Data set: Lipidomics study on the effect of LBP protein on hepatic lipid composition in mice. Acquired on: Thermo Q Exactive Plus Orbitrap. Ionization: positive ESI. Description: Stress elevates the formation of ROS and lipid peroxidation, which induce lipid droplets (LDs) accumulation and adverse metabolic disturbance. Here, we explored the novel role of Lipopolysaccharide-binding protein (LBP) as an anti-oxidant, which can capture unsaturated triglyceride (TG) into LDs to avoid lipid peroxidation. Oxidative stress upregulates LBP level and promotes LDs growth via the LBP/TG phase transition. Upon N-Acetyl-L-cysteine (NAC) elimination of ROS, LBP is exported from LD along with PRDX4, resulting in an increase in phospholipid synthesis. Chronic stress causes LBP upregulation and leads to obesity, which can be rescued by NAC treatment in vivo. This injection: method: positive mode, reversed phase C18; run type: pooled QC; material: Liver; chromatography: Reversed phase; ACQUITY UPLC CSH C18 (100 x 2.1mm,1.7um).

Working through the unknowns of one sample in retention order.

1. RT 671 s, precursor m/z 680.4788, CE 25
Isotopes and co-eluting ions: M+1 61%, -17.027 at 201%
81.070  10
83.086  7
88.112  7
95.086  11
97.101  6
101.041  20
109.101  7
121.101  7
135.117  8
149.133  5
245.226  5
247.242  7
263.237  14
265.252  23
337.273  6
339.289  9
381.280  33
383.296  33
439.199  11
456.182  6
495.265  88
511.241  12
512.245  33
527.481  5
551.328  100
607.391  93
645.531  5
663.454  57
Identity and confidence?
Tentatively Tris(2,4-di-tert-butylphenyl)phosphate, CC(C)(C)c1ccc(OP(=O)(Oc2ccc(C(C)(C)C)cc2C(C)(C)C)Oc2ccc(C(C)(C)C)cc2C(C)(C)C)c(C(C)(C)C)c1 or a related isomer (C42H63O4P, [M+NH4]+). Likely class: Organic phosphoric acids and derivatives. Estimated probability 0.66.
Ranked candidates for C42H63O4P [M+NH4]+: 0.47 Tris(2,4-di-tert-butylphenyl)phosphate, CC(C)(C)c1ccc(OP(=O)(Oc2ccc(C(C)(C)C)cc2C(C)(C)C)Oc2ccc(C(C)(C)C)cc2C(C)(C)C)c(C(C)(C)C)c1 | 0.53 not listed
Fragment ions: m/z 81.070 C6H9+ | m/z 83.086 C6H11+ | m/z 95.086 C7H11+ | m/z 97.101 C7H13+ | m/z 109.101 C8H13+ | m/z 121.101 C9H13+ | m/z 135.117 C10H15+ | m/z 149.133 C11H17+ | m/z 245.226 C18H29+ | m/z 247.242 C18H31+ | m/z 263.237 C18H31O+ | m/z 265.252 C18H33O+ | m/z 495.265 C30H40O4P+ | m/z 551.328 C34H48O4P+ | m/z 607.391 C38H56O4P+ | m/z 663.454 C42H64O4P+

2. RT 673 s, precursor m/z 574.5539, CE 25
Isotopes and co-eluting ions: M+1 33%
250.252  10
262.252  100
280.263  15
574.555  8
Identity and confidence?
Composition C38H72NO2+; not identified further.

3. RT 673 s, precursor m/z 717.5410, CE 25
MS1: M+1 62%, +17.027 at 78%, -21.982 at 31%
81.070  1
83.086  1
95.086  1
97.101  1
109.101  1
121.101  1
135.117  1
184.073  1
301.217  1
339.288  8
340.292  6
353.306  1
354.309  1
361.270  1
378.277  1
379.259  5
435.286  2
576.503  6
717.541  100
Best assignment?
Composition C45H74NaO5+; not identified further. This ion alone may not settle the call.

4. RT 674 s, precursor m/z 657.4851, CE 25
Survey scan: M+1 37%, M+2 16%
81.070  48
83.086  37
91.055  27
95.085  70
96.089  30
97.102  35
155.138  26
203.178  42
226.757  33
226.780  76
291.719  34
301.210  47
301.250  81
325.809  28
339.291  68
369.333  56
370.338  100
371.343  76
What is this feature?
Composition C39H70KO5+; not identified further. This ion alone may not settle the call.

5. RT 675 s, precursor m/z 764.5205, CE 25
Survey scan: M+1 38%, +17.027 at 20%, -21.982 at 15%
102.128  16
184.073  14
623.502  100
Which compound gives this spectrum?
Composition C43H75NO8P+; not identified further.

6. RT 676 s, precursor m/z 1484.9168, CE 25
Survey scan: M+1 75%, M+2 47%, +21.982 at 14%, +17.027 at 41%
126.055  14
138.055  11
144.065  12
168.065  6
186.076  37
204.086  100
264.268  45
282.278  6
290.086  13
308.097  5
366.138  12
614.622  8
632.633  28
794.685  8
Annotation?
Tentatively CCCCCCCCCCCCCC=CC(O)C(COC1OC(CO)C(OC2OC(CO)C(OC3OC(CO)C(O)C(O)C3NC(C)=O)C(OC3(C(=O)O)CC(O)C(NC(=O)CO)C(C(O)C(O)CO)O3)C2O)C(O)C1O)NC(=O)CCCCCCCCCCCCCCCCCCCCCCC or a related isomer (C73H133N3O27, [M+H]+). Estimated probability 0.56.
Ranked candidates for C73H133N3O27 [M+H]+: 0.56 CCCCCCCCCCCCCC=CC(O)C(COC1OC(CO)C(OC2OC(CO)C(OC3OC(CO)C(O)C(O)C3NC(C)=O)C(OC3(C(=O)O)CC(O)C(NC(=O)CO)C(C(O)C(O)CO)O3)C2O)C(O)C1O)NC(=O)CCCCCCCCCCCCCCCCCCCCCCC | 0.44 not listed
Fragment ions: m/z 126.055 C6H8NO2+ | m/z 138.055 C7H8NO2+ | m/z 144.065 C6H10NO3+ | m/z 168.065 C8H10NO3+ | m/z 186.076 C8H12NO4+ | m/z 204.086 C8H14NO5+ | m/z 282.278 C18H36NO+ | m/z 366.138 C24H18N2O2+•

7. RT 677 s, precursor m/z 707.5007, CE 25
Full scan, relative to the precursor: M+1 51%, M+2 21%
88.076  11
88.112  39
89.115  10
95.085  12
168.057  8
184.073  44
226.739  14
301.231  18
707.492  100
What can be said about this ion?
Fragments with one fitting formula: 95.085 C7H11+, 88.112 C5H14N+, 88.076 C4H10NO+.

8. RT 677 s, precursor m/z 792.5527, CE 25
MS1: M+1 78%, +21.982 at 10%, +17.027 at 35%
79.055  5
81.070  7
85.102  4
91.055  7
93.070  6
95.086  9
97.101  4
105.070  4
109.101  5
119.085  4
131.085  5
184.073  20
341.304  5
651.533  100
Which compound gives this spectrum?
Composition C45H79NO8P+; not identified further.

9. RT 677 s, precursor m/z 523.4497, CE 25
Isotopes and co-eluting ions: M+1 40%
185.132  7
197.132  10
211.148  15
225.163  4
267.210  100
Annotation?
Composition C36H59O2+; not identified further.

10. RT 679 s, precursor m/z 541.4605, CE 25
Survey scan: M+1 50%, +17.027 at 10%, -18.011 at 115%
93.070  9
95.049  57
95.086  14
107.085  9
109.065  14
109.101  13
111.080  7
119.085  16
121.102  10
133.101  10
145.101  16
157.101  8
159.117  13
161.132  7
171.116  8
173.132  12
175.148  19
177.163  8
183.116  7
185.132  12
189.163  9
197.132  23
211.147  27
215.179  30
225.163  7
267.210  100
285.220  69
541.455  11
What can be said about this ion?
Composition C36H61O3+; not identified further. Estimated probability 0.91.
Ranked candidates for C36H60O3 [M+H]+: 0.10 CCCCCCCCCCCCCCCC(=O)OCC=C(C)C=CC=C(C)C=CC12OC1(C)CCCC2(C)C | 0.90 not listed
Fragment ions: m/z 93.070 C7H9+ | m/z 95.049 C6H7O+ | m/z 95.086 C7H11+ | m/z 107.085 C8H11+ | m/z 109.065 C7H9O+ | m/z 109.101 C8H13+ | m/z 111.080 C7H11O+ | m/z 119.085 C9H11+ | m/z 121.102 C9H13+ | m/z 133.101 C10H13+ | m/z 145.101 C11H13+ | m/z 157.101 C12H13+ | m/z 159.117 C12H15+ | m/z 161.132 C12H17+ | m/z 171.116 C13H15+ | m/z 175.148 C13H19+ | m/z 183.116 C14H15+ | m/z 185.132 C14H17+ | m/z 197.132 C15H17+ | m/z 215.179 C16H23+

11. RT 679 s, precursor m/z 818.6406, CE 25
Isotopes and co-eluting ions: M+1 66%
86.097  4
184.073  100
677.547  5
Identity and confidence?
Tentative composition C47H90NNaO6P+. This ion alone may not settle the call. Estimated probability 0.90.
Fragment ions: m/z 86.097 C5H12N+

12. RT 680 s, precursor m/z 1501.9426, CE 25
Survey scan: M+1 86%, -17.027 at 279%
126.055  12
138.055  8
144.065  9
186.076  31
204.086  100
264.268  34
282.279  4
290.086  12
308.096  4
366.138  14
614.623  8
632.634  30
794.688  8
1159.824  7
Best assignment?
Tentative composition C73H137N4O27+. This ion alone may not settle the call. Estimated probability 0.80.
Fragment ions: m/z 126.055 C6H8NO2+ | m/z 138.055 C7H8NO2+ | m/z 144.065 C6H10NO3+ | m/z 186.076 C8H12NO4+ | m/z 204.086 C8H14NO5+ | m/z 264.268 C18H34N+ | m/z 282.279 C18H36NO+ | m/z 1159.824 C62H115N2O17+

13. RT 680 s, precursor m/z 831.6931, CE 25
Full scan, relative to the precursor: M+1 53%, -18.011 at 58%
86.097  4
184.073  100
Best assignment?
Tentative composition C47H96N2O7P+. This ion alone may not settle the call. Estimated probability 0.74.
Fragment ions: m/z 86.097 C5H12N+ | m/z 184.073 C5H15NO4P+

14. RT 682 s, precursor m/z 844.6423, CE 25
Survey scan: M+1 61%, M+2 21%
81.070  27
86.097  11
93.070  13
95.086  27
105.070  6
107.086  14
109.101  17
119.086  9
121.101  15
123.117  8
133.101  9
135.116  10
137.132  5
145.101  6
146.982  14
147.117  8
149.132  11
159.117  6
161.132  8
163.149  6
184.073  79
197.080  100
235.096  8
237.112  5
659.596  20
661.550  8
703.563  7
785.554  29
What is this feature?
Fragments with one fitting formula: 163.149 C12H19+, 161.132 C12H17+, 159.117 C12H15+, 147.117 C11H15+, 145.101 C11H13+, 137.132 C10H17+, 133.101 C10H13+, 123.117 C9H15+, 121.101 C9H13+, 119.086 C9H11+, 109.101 C8H13+, 107.086 C8H11+, 105.070 C8H9+, 95.086 C7H11+, 93.070 C7H9+, 86.097 C5H12N+, 81.070 C6H9+.

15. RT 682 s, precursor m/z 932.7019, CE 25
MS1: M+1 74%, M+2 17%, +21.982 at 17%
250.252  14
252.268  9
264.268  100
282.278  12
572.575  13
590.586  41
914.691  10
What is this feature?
A weak lead: Hex2Cer 39:1;O2, C51H97NO13, [M+H]+. Estimated probability 0.62.
Fragment ions: m/z 250.252 C17H32N+ | m/z 264.268 C18H34N+ | m/z 282.278 C18H36NO+ | m/z 572.575 C39H74NO+ | m/z 590.586 C39H76NO2+ | m/z 914.691 C51H96NO12+
